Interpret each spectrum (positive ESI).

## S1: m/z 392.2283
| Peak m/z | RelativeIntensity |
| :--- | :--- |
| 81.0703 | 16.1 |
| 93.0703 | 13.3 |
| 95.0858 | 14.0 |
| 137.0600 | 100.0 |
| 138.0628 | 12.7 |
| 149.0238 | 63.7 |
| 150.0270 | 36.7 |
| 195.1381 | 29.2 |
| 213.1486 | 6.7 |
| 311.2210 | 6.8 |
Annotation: Main product ions: 195.1381 C12H19O2+, 149.0238 C8H5O3+, 137.0600 C8H9O2+. Tentative composition C18H34NO8+. Retention 800 s.

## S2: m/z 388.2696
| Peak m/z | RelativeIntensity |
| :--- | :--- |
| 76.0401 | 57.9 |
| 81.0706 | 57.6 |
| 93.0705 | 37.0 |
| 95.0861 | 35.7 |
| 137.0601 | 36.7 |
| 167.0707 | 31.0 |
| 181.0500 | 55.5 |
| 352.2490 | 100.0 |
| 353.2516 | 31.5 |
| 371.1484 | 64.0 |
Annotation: Assigned ions: 352.2490 C20H34NO4+, 76.0401 C2H6NO2+. Likely formula C20H37NO6 ([M+H]+, ion C20H38NO6+). Retention 800 s.

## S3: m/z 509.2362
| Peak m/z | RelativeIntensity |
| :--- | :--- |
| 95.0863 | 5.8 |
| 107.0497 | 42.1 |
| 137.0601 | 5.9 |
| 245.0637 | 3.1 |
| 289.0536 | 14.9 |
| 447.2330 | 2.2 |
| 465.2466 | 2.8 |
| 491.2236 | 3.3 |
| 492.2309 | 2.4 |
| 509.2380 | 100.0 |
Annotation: Tentative composition C24H38NaO10+. This spectrum alone may not be enough to confirm it. Retention 802 s.

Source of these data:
Sample origin: Cyrtopodium glutiniferum
MS platform: Q Exactive Plus
Preparation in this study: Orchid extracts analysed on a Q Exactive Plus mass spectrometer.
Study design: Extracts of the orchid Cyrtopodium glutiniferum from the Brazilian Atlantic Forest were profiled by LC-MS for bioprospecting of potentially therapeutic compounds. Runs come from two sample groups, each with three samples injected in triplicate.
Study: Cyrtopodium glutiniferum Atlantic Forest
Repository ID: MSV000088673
